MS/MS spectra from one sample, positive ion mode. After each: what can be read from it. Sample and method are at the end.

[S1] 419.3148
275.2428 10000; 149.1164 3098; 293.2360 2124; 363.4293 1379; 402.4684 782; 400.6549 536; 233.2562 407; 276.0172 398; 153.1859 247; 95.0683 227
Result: Tentative composition C26H43O4+. This scan alone may not settle the call. Much of the strong signal is not assigned to this ion. Elutes at 2665 s.

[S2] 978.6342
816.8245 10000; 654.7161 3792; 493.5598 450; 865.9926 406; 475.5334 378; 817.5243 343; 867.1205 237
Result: The ion is C50H92NO17+. This scan alone may not settle the call. Much of the strong signal is not assigned to this ion. Elutes at 2668 s.

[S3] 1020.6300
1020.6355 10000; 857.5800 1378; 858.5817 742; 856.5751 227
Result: Tentative composition C50H93NNaO18+. What was isolated is the M+2 isotope of that ion. Elutes at 2671 s.

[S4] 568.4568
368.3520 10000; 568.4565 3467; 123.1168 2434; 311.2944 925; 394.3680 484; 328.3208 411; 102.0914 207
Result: C33H62NO6+; most likely C33H61NO6 as [M+H]+. No structure assigned. Elutes at 2672 s.
Candidates for C33H61NO6 [M+H]+, with the chance of each: CCCCCCCCCCCCCCCCCC(=O)OCCN1C(C)(C)CC(OC(=O)CCC(=O)O)CC1(C)C (in silico): 0.21; something else: 0.79
Peak formulas, by exact mass: 123.1168: C9H15+; 311.2944: C20H39O2+; 328.3208: C20H42NO2+; 368.3520: C23H46NO2+; 394.3680: C25H48NO2+; 568.4565: C33H62NO6+ precursor

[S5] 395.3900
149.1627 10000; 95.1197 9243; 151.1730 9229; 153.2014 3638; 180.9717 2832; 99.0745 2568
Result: The ion is C26H51O2+. This scan alone may not settle the call. Much of the strong signal is not assigned to this ion. Elutes at 2675 s.

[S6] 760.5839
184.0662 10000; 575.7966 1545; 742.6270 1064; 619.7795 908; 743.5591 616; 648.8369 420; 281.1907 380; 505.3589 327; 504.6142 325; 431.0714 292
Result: Tentative composition C42H83NO8P+. Elutes at 2676 s.

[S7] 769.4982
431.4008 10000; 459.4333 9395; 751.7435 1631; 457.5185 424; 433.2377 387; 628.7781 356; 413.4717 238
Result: Tentative composition C40H75NaO10P+. Elutes at 2682 s.

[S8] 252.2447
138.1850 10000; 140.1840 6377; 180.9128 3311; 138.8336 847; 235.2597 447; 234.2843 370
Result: The ion is C15H30N3+. This scan alone may not settle the call. Much of the strong signal is not assigned to this ion. Elutes at 2689 s.

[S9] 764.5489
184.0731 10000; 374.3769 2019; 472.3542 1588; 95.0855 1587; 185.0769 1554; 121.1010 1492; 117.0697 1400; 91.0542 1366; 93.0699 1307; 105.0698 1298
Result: Fragments with one fitting formula: 121.1010 C9H13+, 117.0697 C9H9+, 105.0698 C8H9+, 95.0855 C7H11+, 93.0699 C7H9+, 91.0542 C7H7+. No formula scored well. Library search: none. Elutes at 2690 s.

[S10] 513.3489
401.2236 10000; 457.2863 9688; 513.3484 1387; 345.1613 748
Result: Tentative composition C32H50O3P+. Elutes at 2693 s.
Candidates for C32H49O3P [M+H]+, with the chance of each: CC(C)COp1oc2c(C(C)(C)C)cc(C(C)(C)C)cc2c2cc(C(C)(C)C)cc(C(C)(C)C)c2o1: 0.12; CCCCOp1oc2c(C(C)(C)C)cc(C(C)(C)C)cc2c2cc(C(C)(C)C)cc(C(C)(C)C)c2o1 (in silico): 0.08; CC(C)COp1oc2c(CC(C)C)cc(CC(C)C)cc2c2cc(CC(C)C)cc(CC(C)C)c2o1: 0.04; something else: 0.76
Peak formulas, by exact mass: 345.1613: C20H26O3P+; 401.2236: C24H34O3P+; 457.2863: C28H42O3P+ loss of C4H8; 513.3484: C32H50O3P+ precursor

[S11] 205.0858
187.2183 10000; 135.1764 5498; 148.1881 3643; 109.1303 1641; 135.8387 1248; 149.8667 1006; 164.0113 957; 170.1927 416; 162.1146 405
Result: Tentative composition C12H13O3+. This scan alone may not settle the call. Much of the strong signal is not assigned to this ion. Elutes at 2694 s.

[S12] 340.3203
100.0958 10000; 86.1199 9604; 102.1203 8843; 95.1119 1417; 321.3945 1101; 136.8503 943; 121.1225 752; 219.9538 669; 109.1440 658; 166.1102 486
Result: Tentative composition C21H42NO2+. Much of the strong signal is not assigned to this ion. Elutes at 2697 s.

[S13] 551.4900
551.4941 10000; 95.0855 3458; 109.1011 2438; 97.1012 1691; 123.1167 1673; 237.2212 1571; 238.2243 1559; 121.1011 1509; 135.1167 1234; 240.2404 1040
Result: Fragments with one fitting formula: 135.1167 C10H15+, 123.1167 C9H15+, 121.1011 C9H13+, 109.1011 C8H13+, 97.1012 C7H13+, 95.0855 C7H11+. No formula scored well. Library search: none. Elutes at 2702 s.

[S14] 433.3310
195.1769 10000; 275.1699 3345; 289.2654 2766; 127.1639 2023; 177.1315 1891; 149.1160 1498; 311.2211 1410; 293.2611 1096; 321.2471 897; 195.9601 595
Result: Tentative composition C27H45O4+. This scan alone may not settle the call. Much of the strong signal is not assigned to this ion. Elutes at 2704 s.

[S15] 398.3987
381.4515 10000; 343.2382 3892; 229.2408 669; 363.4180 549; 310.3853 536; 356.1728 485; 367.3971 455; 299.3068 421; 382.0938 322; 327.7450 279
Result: Tentative composition C25H52NO2+. Much of the strong signal is not assigned to this ion. Elutes at 2707 s.

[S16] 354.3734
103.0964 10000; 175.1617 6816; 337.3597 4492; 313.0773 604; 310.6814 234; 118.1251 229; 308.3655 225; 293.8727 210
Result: The ion is C23H48NO+. This scan alone may not settle the call. Much of the strong signal is not assigned to this ion. Elutes at 2713 s.

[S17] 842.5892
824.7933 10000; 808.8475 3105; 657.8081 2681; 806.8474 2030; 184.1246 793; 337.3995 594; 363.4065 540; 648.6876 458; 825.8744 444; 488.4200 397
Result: Tentative composition C46H85NO10P+. This scan alone may not settle the call. Much of the strong signal is not assigned to this ion. Elutes at 2716 s.

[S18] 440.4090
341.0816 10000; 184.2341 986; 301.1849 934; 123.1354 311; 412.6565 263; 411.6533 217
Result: The ion is C27H54NO3+. This scan alone may not settle the call. Much of the strong signal is not assigned to this ion. Elutes at 2720 s.

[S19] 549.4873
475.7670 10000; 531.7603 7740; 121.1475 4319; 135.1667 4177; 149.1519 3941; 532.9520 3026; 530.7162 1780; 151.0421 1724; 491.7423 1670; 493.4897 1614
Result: The ion is C35H65O4+. This scan alone may not settle the call. Elutes at 2725 s.

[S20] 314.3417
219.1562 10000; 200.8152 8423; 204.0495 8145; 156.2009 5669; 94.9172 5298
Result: Tentative composition C20H44NO+. This scan alone may not settle the call. Much of the strong signal is not assigned to this ion. Elutes at 2726 s.

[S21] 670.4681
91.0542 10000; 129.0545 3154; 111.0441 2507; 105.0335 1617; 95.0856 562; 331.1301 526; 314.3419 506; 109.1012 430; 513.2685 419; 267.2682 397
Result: Fragments with one fitting formula: 95.0856 C7H11+, 91.0542 C7H7+. No formula scored well. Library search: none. Elutes at 2726 s.

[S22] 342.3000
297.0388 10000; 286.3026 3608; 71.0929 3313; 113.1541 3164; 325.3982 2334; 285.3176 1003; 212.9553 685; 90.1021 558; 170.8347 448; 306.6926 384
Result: The ion is C20H40NO3+. This scan alone may not settle the call. Much of the strong signal is not assigned to this ion. Elutes at 2728 s.

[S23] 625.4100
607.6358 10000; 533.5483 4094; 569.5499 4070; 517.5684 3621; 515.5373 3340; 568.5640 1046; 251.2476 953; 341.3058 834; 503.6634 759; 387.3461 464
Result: Tentative composition C38H57O7+. Another ion of the same compound would help confirm this. Much of the strong signal is not assigned to this ion. Elutes at 2730 s.

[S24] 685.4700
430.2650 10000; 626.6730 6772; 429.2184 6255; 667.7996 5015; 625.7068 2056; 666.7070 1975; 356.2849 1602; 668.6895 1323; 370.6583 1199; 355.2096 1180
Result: Likely siloxane background ion. This scan alone may not settle the call. Elutes at 2730 s.

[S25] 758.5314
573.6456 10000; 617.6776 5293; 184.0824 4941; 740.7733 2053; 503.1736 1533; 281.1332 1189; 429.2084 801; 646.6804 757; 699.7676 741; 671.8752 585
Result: Tentative composition C41H77NO9P+. Much of the strong signal is not assigned to this ion. Elutes at 2731 s.

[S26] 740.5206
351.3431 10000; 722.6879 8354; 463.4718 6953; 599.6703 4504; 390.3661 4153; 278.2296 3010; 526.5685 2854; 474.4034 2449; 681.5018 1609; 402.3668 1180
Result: The ion is C41H75NO8P+. This scan alone may not settle the call. Much of the strong signal is not assigned to this ion. Elutes at 2732 s.

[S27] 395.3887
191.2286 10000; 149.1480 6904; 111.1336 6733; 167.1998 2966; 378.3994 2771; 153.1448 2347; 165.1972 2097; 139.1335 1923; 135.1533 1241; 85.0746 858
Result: The ion is C26H51O2+. This scan alone may not settle the call. Much of the strong signal is not assigned to this ion. Elutes at 2737 s.

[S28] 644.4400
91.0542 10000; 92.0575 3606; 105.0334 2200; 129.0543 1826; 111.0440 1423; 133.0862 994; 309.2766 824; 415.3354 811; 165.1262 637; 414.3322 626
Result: Fragments with one fitting formula: 133.0862 C6H13O3+, 91.0542 C7H7+. No formula scored well. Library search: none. Elutes at 2738 s.

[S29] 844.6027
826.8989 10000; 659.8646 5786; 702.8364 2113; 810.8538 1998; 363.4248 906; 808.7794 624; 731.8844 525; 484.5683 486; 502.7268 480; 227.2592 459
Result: Tentative composition C46H87NO10P+. This scan alone may not settle the call. Much of the strong signal is not assigned to this ion. Elutes at 2755 s.

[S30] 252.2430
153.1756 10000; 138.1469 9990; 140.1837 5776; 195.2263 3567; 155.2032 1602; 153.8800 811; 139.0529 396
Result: The ion is C15H30N3+. This scan alone may not settle the call. Much of the strong signal is not assigned to this ion. Elutes at 2760 s.

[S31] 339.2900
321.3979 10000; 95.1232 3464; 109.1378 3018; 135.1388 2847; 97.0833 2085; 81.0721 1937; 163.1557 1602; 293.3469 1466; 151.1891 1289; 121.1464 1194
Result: The ion is C21H39O3+. This scan alone may not settle the call. Much of the strong signal is not assigned to this ion. Elutes at 2764 s.

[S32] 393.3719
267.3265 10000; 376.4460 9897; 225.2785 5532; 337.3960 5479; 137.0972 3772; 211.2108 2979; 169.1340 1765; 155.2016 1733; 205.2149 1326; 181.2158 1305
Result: Tentative composition C26H49O2+. This scan alone may not settle the call. Much of the strong signal is not assigned to this ion. Elutes at 2767 s.

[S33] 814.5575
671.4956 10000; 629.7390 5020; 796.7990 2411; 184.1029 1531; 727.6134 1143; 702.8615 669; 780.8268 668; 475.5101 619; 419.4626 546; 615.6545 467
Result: Tentative composition C44H81NO10P+. Elutes at 2776 s.

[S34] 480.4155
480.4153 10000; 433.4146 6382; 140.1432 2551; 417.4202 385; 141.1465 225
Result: Fragments with one fitting formula: 140.1432 C9H18N+. Formula candidates: C28H54N3O3+, score 0.45. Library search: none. Elutes at 2781 s.

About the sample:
Organism or sample type: Homo sapiens
Mass spectrometer: LTQ Orbitrap Velos
Sample: treatment: mock infection; material: primary human airway epithelial cells; method: lipidomics LC-MS/MS positive mode, HSS T3 column, LTQ Orbitrap Velos; time: 24 h
Title: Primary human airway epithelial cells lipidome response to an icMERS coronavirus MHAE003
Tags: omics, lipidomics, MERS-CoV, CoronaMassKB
